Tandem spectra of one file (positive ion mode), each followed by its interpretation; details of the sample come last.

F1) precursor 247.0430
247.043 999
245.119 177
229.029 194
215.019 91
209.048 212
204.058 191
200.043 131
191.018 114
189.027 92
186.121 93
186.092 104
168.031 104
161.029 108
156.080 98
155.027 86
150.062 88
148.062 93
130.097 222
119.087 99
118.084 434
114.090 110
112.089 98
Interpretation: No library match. No confident formula. Precursor loses H2O to 229.029. Retention 0.3 min.

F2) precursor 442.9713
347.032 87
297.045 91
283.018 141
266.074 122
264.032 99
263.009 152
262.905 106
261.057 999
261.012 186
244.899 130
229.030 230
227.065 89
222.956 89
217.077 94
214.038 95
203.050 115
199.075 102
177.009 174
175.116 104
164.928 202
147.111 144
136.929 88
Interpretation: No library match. No confident formula. Precursor loses C6H12O6 to 262.905. Fragments with one fitting formula: 147.111 C6H15N2O2+. Retention 0.3 min.

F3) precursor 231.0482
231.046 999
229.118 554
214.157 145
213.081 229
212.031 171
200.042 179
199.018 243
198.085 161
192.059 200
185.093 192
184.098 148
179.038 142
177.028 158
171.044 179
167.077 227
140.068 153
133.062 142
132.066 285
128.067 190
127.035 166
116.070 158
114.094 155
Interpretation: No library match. No confident formula. Retention 0.4 min.

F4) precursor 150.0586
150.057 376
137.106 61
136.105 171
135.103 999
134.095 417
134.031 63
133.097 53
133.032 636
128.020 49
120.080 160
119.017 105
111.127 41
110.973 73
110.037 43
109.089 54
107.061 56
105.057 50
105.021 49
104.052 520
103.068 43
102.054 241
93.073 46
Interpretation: The ion is C5H12NO2S+. Retention 0.4 min.

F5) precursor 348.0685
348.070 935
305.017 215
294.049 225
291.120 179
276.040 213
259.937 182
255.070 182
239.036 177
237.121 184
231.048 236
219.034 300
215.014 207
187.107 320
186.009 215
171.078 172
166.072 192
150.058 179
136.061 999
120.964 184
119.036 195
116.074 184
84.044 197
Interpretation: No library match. No confident formula. Retention 0.4 min.

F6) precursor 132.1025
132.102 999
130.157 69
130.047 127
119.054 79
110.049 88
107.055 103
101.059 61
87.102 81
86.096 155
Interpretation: Ion C6H14NO2+, likely [M+H]+ of C6H13NO2; structure open. Retention 0.4 min.

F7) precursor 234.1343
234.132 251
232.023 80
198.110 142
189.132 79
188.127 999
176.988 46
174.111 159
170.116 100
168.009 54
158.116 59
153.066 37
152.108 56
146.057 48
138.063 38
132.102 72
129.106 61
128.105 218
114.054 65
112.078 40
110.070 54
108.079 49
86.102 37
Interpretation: Ion C10H20NO5+, likely [M+H]+ of C10H19NO5; structure open. (p = 0.88). Retention 0.5 min.
Peak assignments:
  108.079 C7H10N+
  114.054 C5H8NO2+
  128.105 C7H14NO+
  132.102 C6H14NO2+
  152.108 C9H14NO+ (loss of CH6O4)
  158.116 C8H16NO2+ (loss of C2H4O3)
  170.116 C9H16NO2+ (loss of CH2O2 + H2O)
  174.111 C8H16NO3+ (loss of C2H4O2)
  188.127 C9H18NO3+ (loss of CH2O2)
  198.110 C10H16NO3+ (loss of 2 H2O)
  234.132 precursor

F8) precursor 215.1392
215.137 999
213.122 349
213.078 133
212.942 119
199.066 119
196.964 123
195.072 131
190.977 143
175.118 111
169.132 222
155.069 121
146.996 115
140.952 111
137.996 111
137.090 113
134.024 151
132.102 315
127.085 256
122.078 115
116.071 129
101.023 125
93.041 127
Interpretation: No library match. Tentative formulas, best first: C10H19N2O3+ (54% of fragment height). Top candidate: [M+H]+ of C10H18N2O3. Assuming C10H19N2O3+: peaks explained: 169.132 C9H17N2O+, 155.069 C8H11O3+, 137.090 C4H13N2O3+, 132.102 C6H14NO2+, 127.085 C6H11N2O+, 116.071 C5H10NO2+, 101.023 C4H5O3+. Precursor loses CH2O2 to 169.132, C6H6 to 137.090. Retention 0.5 min.

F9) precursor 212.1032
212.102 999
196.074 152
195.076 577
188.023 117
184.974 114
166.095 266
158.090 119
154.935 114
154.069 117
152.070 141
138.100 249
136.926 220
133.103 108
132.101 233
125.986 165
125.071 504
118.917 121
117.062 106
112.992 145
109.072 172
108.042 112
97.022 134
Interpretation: Tentative composition C9H14N3O3+. Retention 0.5 min.

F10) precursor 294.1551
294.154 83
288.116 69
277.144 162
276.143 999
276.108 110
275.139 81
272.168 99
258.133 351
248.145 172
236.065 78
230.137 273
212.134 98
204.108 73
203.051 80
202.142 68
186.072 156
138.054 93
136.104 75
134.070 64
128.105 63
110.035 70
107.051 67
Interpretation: Ion C12H24NO7+, likely [M+H]+ of C12H23NO7; structure open. This scan alone may not settle the call. (p = 0.76). Retention 0.5 min.
Peak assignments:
  128.105 C7H14NO+
  138.054 C7H8NO2+
  202.142 C10H20NO3+ (loss of C2H4O4)
  230.137 C11H20NO4+ (loss of CH2O2 + H2O)
  258.133 C12H20NO5+ (loss of 2 H2O)
  276.143 C12H22NO6+ (loss of H2O)
  294.154 precursor

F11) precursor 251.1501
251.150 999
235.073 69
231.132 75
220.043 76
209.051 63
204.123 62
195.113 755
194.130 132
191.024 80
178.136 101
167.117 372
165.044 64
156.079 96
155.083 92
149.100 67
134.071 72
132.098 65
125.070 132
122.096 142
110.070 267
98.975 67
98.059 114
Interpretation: Ion C12H19N4O2+, likely [M+H]+ of C12H18N4O2; structure open. This scan alone may not settle the call. (p = 0.80). Retention 0.6 min.
Peak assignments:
  98.059 C5H8NO+
  110.070 C5H8N3+
  122.096 C8H12N+
  125.070 C6H9N2O+
  134.071 C7H8N3+
  156.079 C11H10N+ (loss of CH9N3O2)
  167.117 C9H15N2O+ (loss of C3H4N2O)
  195.113 C10H15N2O2+ (loss of C2H4N2)
  251.150 precursor
Candidates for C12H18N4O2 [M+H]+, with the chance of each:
  Cyclo(histidyl-leucyl), CC(C)CC1NC(=O)C(Cc2cnc[nH]2)NC1=O, p=30%
  not listed, p=70%

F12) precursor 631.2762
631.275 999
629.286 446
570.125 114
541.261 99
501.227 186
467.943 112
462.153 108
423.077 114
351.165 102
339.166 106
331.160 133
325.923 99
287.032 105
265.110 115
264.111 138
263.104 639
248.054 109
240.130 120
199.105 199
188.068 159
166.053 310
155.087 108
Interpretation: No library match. No confident formula. Retention 0.7 min.

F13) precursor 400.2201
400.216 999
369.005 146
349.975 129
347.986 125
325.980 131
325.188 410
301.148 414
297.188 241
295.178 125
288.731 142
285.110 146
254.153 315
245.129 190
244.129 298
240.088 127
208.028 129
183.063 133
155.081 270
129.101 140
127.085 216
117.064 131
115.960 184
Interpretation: Ion C17H30N5O6+, likely [M+H]+ of C17H29N5O6; structure open. This scan alone may not settle the call. (p = 0.74). Retention 0.8 min.
Peak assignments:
  127.085 C6H11N2O+
  155.081 C7H11N2O2+
  240.088 C11H14NO5+
  244.129 C10H18N3O4+
  245.129 C14H17N2O2+
  295.178 C14H23N4O3+
  301.148 C12H21N4O5+ (loss of C5H9NO)
  325.188 C15H25N4O4+ (loss of C2H5NO2)
Candidates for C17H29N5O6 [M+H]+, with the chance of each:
  CC(NC(=O)C1CCCN1C(=O)CNC(=O)C(N)C(C)C)C(=O)NCC(=O)O (in silico), p=16%
  not listed, p=84%

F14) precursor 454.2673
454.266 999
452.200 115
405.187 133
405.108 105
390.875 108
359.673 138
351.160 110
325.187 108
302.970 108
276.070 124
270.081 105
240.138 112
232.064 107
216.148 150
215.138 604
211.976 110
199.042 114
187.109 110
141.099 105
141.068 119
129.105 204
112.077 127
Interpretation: Ion C21H36N5O6+, likely [M+H]+ of C21H35N5O6; structure open. This scan alone may not settle the call. (p = 0.88). Retention 1.0 min.
Peak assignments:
  112.077 C6H10NO+
  141.068 C11H9+
  187.109 C8H15N2O3+
  215.138 C10H19N2O3+
  216.148 C13H18N3+
  232.064 C6H10N5O5+
  240.138 C16H18NO+
  270.081 C9H12N5O5+
  454.266 precursor
Candidates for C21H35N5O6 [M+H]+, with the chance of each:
  CC(C)C(NC(=O)C1CCCN1C(=O)C(CCCCN)NC(=O)C1CCC(=O)N1)C(=O)O (in silico), p=18%
  not listed, p=82%

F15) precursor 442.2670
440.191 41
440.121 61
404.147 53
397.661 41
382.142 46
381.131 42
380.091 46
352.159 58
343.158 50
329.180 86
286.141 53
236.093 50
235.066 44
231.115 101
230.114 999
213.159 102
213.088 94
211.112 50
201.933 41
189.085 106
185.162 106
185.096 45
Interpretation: Ion C20H36N5O6+, likely [M+H]+ of C20H35N5O6; structure open. This scan alone may not settle the call. (p = 0.93). Retention 1.1 min.
Peak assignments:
  185.096 C13H13O+
  211.112 C15H15O+
  213.088 C9H13N2O4+
  213.159 C11H21N2O2+
  230.114 C9H16N3O4+
  235.066 C6H11N4O6+
  329.180 C14H25N4O5+
  343.158 C14H23N4O6+ (loss of C6H13N)
Candidates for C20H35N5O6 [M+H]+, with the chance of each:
  CCC(C)C(N)C(=O)NC(C(=O)N1CCCC1C(=O)NC(CC(N)=O)C(=O)O)C(C)C (in silico), p=9%
  CC(C)CC(N)C(=O)NC(C(=O)N1CCCC1C(=O)NC(CC(N)=O)C(=O)O)C(C)C (in silico), p=6%
  not listed, p=85%

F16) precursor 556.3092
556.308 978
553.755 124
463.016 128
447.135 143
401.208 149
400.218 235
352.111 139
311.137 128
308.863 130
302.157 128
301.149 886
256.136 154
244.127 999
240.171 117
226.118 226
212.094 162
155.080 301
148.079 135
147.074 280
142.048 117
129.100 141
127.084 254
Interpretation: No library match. No confident formula. Fragments with one fitting formula: 147.074 C5H11N2O3+. Retention 1.9 min.

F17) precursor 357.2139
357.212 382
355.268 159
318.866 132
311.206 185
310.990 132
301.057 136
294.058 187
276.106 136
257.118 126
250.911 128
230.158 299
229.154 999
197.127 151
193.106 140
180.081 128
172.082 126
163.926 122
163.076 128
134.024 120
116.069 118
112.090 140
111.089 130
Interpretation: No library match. No confident formula. Precursor loses CH2O2 to 311.206. Fragments with one fitting formula: 116.069 C5H10NO2+. Retention 2.0 min.

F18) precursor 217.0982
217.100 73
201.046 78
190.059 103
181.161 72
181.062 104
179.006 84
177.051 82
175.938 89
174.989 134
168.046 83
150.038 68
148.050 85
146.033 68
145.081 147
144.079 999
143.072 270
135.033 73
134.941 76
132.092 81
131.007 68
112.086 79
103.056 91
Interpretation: Ion C12H13N2O2+, likely [M+H]+ of C12H12N2O2; structure open. Likely class: Indoles and derivatives. (p = 0.83). Retention 2.1 min.
Peak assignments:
  144.079 C10H10N+ (loss of C2H3NO2)
  168.046 C11H6NO+ (loss of CH7NO)

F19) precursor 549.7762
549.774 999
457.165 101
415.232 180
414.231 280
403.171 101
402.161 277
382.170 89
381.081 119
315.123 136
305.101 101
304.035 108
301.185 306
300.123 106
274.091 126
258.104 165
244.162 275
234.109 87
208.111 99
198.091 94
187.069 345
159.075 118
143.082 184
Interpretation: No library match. No confident formula. Retention 2.4 min.

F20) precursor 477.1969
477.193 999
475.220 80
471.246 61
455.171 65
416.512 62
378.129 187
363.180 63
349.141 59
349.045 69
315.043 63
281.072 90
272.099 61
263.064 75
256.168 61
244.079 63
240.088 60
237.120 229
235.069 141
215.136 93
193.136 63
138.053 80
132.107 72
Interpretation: Tentative composition C20H30N4NaO8+. This ion alone may not settle the call. (p = 0.67). Retention 2.6 min.
Peak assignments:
  215.136 C8H20N2NaO3+
  240.088 C11H14NO5+
  349.141 C17H21N2O6+
  477.193 precursor

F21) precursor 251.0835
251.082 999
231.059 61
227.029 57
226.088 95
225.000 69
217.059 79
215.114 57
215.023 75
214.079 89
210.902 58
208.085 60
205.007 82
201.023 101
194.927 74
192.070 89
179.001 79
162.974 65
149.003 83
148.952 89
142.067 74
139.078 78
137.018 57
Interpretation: The ion is C10H16N2NaO2S+. This ion alone may not settle the call. Retention 2.7 min.

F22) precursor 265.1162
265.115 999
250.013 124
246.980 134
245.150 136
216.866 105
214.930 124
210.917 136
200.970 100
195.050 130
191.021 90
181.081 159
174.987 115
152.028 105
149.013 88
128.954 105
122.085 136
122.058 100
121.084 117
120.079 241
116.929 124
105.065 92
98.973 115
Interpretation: Tentative composition C11H18N2NaO4+. This ion alone may not settle the call. Retention 2.9 min.

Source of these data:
Species: Streptococcus vestibularis
MS platform: maXis
Sample: material: biofilm extract
Project: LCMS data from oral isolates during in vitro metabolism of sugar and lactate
